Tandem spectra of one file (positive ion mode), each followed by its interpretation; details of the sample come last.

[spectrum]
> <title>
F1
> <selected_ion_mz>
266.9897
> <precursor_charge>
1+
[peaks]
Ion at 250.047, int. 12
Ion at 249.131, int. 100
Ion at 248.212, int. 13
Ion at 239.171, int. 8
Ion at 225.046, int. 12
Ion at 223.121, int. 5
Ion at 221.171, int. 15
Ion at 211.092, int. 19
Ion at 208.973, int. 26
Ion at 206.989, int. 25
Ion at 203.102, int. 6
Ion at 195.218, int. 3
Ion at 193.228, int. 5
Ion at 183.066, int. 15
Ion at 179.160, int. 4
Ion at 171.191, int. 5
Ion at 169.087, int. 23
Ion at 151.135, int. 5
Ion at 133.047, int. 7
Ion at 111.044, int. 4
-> Reads as inorganic or metal-containing ion. This scan alone may not settle the call. Estimated probability 0.78. tR 78.2 min.

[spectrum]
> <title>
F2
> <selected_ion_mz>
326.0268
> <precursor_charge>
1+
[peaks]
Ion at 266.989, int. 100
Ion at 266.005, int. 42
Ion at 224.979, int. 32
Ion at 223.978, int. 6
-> Reads as inorganic or metal-containing ion. This scan alone may not settle the call. Estimated probability 0.78. tR 78.2 min.

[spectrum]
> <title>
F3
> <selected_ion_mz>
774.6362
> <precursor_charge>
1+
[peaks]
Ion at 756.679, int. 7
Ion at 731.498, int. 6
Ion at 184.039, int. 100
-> Ion formula probably C44H89NO7P+. tR 78.3 min.

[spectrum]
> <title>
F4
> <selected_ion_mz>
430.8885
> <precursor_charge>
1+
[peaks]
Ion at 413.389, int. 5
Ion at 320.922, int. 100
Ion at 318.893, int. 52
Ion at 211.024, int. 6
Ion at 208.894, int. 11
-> Tentative formulas, best first: C8H9BrNaO12S+ (57% of fragment height). The first would be C8H9BrO12S as [M+Na]+. Under C8H9BrNaO12S+: fragments: 320.922 C7H7BrNaO8+, 318.893 C5H4BrO11+. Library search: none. tR 78.4 min.

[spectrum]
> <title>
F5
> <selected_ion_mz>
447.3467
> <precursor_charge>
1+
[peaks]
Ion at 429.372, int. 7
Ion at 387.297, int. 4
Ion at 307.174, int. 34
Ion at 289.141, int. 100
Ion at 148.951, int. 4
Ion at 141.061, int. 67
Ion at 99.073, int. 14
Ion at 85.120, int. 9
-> Ion formula probably C28H47O4+. This scan alone may not settle the call. Some main peaks are unassigned, so the spectrum may be mixed. tR 78.5 min.

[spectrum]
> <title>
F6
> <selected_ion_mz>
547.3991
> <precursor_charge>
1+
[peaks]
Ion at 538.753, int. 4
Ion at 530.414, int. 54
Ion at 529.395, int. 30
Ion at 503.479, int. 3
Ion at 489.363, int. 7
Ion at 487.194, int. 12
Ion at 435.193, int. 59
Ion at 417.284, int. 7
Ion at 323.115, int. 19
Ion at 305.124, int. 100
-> The ion is C33H55O6+. This scan alone may not settle the call. Some main peaks are unassigned, so the spectrum may be mixed. tR 78.5 min.

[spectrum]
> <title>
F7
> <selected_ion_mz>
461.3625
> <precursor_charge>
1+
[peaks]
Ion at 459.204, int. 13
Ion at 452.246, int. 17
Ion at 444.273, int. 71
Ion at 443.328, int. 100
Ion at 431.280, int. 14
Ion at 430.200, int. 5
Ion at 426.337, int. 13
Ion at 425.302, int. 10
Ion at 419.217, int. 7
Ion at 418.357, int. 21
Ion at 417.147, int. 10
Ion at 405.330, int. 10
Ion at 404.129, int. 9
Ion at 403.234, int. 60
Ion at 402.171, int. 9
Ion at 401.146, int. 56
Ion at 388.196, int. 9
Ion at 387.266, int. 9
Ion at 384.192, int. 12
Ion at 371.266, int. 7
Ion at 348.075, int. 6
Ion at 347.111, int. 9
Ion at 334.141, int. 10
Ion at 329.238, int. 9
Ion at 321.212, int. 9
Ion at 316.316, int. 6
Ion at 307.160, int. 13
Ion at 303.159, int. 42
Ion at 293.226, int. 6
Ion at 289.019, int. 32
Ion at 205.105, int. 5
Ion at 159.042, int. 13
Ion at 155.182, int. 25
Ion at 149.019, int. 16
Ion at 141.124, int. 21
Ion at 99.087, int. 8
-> Ion formula probably C29H49O4+. This scan alone may not settle the call. Some main peaks are unassigned, so the spectrum may be mixed. tR 78.6 min.

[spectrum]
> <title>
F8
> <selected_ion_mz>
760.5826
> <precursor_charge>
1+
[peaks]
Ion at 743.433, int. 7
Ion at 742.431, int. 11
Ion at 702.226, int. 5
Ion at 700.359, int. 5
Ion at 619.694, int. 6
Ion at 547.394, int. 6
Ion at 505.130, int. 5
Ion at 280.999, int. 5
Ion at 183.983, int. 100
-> Ion formula probably C42H83NO8P+. This scan alone may not settle the call. Some main peaks are unassigned, so the spectrum may be mixed. tR 78.6 min.

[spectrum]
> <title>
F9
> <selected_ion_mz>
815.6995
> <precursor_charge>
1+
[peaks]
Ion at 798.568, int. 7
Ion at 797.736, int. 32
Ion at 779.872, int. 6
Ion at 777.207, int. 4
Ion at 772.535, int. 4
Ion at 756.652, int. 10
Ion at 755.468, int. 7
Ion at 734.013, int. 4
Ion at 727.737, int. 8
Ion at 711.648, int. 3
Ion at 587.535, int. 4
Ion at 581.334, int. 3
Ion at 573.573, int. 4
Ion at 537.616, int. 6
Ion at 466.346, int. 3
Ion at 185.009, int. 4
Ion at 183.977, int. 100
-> Ion formula probably C47H96N2O6P+. tR 78.7 min.

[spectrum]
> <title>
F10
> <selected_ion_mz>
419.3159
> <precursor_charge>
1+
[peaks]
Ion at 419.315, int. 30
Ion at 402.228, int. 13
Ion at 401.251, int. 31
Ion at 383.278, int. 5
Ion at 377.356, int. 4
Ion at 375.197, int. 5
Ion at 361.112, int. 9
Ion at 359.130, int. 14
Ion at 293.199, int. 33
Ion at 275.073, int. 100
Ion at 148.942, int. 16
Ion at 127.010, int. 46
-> Ion formula probably C26H43O4+. This scan alone may not settle the call. Some main peaks are unassigned, so the spectrum may be mixed. tR 78.8 min.

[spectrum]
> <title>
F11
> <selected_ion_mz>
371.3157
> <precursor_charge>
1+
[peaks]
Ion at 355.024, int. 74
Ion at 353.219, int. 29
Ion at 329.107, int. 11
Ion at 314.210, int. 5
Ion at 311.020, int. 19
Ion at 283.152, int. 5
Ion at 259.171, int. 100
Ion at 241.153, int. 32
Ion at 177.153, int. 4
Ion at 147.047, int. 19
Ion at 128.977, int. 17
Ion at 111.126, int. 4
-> The ion is C22H43O4+. This scan alone may not settle the call. Some main peaks are unassigned, so the spectrum may be mixed. tR 78.9 min.

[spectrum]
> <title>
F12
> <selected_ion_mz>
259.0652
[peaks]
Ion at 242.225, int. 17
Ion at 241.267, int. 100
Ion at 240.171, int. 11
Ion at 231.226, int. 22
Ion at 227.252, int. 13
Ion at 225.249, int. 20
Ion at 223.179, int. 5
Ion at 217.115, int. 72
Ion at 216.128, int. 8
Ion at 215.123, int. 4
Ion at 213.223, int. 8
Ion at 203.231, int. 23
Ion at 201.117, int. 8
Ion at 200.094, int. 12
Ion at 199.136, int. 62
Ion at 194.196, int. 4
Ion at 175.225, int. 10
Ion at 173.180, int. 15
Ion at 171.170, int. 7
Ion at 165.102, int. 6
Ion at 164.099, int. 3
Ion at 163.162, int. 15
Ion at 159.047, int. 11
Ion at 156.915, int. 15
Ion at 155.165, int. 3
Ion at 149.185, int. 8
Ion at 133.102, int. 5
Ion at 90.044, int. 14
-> Small ions: 133.102 C10H13+. Formula: undetermined. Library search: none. tR 78.9 min.

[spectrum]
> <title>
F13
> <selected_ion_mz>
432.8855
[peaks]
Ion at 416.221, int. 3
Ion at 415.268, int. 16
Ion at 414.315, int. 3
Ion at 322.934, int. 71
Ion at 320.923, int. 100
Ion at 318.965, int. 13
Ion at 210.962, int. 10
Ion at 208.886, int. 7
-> Reads as inorganic or metal-containing ion. This scan alone may not settle the call. Estimated probability 0.78. tR 79.0 min.

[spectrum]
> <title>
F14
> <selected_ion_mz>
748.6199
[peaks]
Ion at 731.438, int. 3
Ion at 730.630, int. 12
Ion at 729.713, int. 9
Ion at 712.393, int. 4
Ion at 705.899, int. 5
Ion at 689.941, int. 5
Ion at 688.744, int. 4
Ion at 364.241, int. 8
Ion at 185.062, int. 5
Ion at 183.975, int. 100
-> Ion formula probably C42H87NO7P+. This scan alone may not settle the call. tR 79.0 min.

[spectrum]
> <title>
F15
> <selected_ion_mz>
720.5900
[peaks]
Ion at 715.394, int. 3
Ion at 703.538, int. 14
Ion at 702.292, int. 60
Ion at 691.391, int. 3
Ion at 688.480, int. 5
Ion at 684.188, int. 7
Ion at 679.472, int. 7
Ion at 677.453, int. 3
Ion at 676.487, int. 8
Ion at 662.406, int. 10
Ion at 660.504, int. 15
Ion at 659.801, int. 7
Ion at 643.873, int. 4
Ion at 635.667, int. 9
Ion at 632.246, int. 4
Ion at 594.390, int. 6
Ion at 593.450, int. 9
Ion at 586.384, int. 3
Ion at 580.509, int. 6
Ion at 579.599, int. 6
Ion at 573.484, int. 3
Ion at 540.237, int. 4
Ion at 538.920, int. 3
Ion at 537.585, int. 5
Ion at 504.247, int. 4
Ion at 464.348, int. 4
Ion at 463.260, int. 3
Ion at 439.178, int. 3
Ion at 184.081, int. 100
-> Ion formula probably C40H83NO7P+. tR 79.0 min.

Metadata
Sample origin: Homo sapiens
MS platform: LTQ Orbitrap Velos
Treatment: pandemic H1N1 influenza virus (Cal04)
Extract: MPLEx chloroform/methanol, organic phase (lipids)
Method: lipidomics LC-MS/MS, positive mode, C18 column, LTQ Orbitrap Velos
Time: 36 h
Material: cultured lung cells, lipid extract
Strain: Calu-3
Dataset: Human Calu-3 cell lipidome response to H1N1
Keywords: omics, lipidomics, H7N9
